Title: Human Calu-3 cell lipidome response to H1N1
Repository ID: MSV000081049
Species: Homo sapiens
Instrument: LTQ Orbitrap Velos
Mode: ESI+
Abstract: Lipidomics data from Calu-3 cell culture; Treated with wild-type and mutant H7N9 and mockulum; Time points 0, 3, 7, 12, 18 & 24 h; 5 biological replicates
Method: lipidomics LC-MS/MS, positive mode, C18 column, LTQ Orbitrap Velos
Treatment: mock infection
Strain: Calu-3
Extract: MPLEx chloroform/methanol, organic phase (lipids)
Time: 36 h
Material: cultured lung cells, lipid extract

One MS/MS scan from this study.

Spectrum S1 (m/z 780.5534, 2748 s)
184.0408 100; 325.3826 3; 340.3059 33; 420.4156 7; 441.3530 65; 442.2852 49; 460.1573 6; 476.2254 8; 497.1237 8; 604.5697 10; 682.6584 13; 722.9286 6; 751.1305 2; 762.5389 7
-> Tentative composition C44H79NO8P+.
